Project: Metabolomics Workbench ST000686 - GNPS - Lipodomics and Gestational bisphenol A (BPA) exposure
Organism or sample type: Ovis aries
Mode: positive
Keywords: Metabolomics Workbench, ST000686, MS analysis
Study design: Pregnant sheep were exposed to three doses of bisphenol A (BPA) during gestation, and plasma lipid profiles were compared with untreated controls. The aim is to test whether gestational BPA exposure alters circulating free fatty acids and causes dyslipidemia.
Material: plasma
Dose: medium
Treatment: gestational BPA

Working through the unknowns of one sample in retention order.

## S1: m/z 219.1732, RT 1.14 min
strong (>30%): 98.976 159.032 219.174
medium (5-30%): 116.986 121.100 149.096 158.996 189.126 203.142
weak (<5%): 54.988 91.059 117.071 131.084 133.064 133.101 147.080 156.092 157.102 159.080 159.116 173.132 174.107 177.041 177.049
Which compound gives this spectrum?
Ion formula probably C15H23O+. This spectrum alone may not be enough to confirm it. Much of the strong signal is not assigned to this ion.

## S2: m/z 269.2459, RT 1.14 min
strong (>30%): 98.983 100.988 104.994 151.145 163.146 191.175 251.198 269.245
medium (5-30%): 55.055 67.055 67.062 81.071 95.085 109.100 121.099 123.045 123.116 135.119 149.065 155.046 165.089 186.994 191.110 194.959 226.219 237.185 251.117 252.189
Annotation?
Ion formula probably C17H33O2+. A better scan would help confirm this.

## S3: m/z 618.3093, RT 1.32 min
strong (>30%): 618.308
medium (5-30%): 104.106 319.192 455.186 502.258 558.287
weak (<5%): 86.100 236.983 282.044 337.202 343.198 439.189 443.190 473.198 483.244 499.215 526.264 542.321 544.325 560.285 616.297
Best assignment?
Mass differences fit C2H4O2 to 558.287. By mass alone: 104.106 C5H14NO+. No formula scored well. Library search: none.

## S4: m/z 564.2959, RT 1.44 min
strong (>30%): 119.086 [C9H11+] 461.203 547.267 [C33H39O7+ (loss of NH3)]
medium (5-30%): 104.106 133.065 [C9H9O+] 279.125 [C18H17NO2+•] 369.204 [C23H29O4+ (loss of C10H13NO3)] 413.196 [C24H29O6+ (loss of C9H13NO)] 502.329 505.202 534.791
weak (<5%): 129.054 [C6H9O3+] 184.070 203.008 240.096 331.145 337.272 502.264 505.219 [C30H33O7+ (loss of C3H9N)] 547.313 558.293
What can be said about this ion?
Ion formula probably C33H42NO7+. Estimated probability 0.57.

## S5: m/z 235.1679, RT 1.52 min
strong (>30%): 235.170 [C15H23O2+ precursor]
medium (5-30%): 179.107 [C11H15O2+ (loss of C4H8)] 220.126
weak (<5%): 57.073 57.077 135.083 219.115
What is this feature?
[M+H]+ of C15H22O2; a weak lead is 3,5-Ditert-butyl-4-hydroxybenzaldehyde, CC(C)(C)c1cc(C=O)cc(C(C)(C)C)c1O or something close to it. Estimated probability 0.63.
Candidates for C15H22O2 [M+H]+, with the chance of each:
3,5-Ditert-butyl-4-hydroxybenzaldehyde, CC(C)(C)c1cc(C=O)cc(C(C)(C)C)c1O: 0.37
3,5-Di-tert-butylsalicylaldehyde, CC(C)(C)c1cc(C=O)c(O)c(C(C)(C)C)c1: 0.11
none of these: 0.52

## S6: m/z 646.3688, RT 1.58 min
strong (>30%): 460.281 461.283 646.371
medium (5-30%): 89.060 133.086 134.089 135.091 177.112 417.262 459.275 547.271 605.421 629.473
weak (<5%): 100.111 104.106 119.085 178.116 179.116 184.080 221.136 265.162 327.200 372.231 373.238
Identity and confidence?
By mass alone: 135.091 C8H11N2+, 133.086 C6H13O3+, 104.106 C5H14NO+, 100.111 C6H14N+, 89.060 C4H9O2+. No formula scored well. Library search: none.

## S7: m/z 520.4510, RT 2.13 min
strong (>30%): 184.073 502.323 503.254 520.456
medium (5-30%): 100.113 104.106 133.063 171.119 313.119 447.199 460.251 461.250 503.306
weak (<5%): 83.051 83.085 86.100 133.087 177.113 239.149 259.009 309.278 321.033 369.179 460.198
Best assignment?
By mass alone: 104.106 C5H14NO+, 100.113 C6H14N+. No formula scored well. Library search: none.

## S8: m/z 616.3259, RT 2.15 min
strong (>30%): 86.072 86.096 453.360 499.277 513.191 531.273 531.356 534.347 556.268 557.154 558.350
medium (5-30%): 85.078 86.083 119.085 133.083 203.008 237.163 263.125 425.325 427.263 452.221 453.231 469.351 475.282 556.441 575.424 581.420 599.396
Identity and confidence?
By mass alone: 119.085 C9H11+, 86.096 C5H12N+. No formula scored well. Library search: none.

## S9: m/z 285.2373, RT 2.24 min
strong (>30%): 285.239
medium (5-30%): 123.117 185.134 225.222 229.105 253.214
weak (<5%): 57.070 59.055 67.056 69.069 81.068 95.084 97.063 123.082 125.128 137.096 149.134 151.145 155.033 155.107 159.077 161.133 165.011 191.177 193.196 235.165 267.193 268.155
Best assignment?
By mass alone: 123.117 C9H15+, 69.069 C5H9+, 57.070 C4H9+. No formula scored well. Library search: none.

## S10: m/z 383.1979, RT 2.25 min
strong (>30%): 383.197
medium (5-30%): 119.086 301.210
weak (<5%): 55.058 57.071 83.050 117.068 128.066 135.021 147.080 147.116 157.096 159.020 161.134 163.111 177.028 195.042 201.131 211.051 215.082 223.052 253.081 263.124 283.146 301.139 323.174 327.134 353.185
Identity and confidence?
Mass differences fit C4H8 to 327.134. By mass alone: 119.086 C9H11+, 83.050 C5H7O+. No formula scored well. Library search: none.

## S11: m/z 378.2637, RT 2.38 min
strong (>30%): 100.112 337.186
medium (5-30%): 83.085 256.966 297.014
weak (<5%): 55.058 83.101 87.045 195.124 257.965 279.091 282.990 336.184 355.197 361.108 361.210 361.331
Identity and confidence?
By mass alone: 100.112 C6H14N+, 83.085 C6H11+. No formula scored well. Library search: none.

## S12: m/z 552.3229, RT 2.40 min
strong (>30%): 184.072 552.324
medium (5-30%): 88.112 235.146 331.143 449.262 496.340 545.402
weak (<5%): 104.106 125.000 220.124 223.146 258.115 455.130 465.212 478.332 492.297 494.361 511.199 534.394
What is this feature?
By mass alone: 88.112 C5H14N+. Candidate ion formulas, none certain: C33H47NO4P+, score 0.12. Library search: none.

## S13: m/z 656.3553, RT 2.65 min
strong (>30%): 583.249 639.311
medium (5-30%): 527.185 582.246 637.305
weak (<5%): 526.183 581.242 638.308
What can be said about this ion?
No formula scored well. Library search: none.

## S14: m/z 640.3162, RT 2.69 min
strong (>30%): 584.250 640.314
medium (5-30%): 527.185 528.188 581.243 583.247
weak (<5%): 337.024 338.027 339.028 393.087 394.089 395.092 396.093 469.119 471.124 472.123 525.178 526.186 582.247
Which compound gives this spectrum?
Mass differences fit C4H8 to 584.250, C3H9N to 581.243. Candidate ion formulas, none certain: C28H50NO15+, score 0.46; C29H54NO10S2+, score 0.10. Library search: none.

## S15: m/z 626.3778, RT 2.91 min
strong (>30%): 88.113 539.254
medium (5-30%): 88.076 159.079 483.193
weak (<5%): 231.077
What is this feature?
By mass alone: 88.113 C5H14N+, 88.076 C4H10NO+. No formula scored well. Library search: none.

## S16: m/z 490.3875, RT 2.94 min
strong (>30%): 100.112 [C6H14N+] 490.386 [C30H52NO4+ precursor]
medium (5-30%): 83.086 [C6H11+] 455.336
weak (<5%): 223.134 245.133 285.237 285.252 299.261 391.278 447.278 473.349 473.373
Annotation?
Ion formula probably C30H52NO4+. Estimated probability 0.51.

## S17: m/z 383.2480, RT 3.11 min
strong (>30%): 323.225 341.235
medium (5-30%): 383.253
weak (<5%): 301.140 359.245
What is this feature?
Mass differences fit C2H2O to 341.235, C2H4O2 to 323.225. No formula scored well. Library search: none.

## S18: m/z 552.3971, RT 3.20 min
strong (>30%): 184.072 [C5H15NO4P+] 552.402 [C28H59NO7P+ precursor]
medium (5-30%): 534.387 [C28H57NO6P+ (loss of H2O)]
weak (<5%): 86.100 104.107 [C5H14NO+] 419.177 492.242 517.406
Identity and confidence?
C28H59NO7P+; most likely C28H58NO7P as [M+H]+. No structure assigned. Estimated probability 0.94.

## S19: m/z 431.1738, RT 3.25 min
strong (>30%): 431.173 [C20H33O6P2+ precursor]
medium (5-30%): 161.036 [C6H10O3P+] 179.047 225.006 [C6H11O5P2+] 312.296
weak (<5%): 57.072 83.050 129.010 147.022 147.116 [C11H15+] 149.036 [C5H10O3P+] 159.081 161.092 163.052 [C6H12O3P+] 197.076 209.076 223.049 [C4H17O6P2+] 225.066 [C11H14O3P+] 243.017 [C6H13O6P2+ (loss of C14H20)] 271.203 279.112 311.292 319.049 [C12H17O6P2+ (loss of C8H16)] 335.180 375.111 [C16H25O6P2+ (loss of C4H8)] 396.355 413.164 413.328
Which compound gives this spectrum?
Ion formula probably C20H33O6P2+. Estimated probability 0.53.
Candidates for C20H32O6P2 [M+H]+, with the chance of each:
COP1OCC2(CO1)COP(Oc1ccc(C(C)(C)C)cc1C(C)(C)C)OC2 (in silico): 0.17
none of these: 0.83
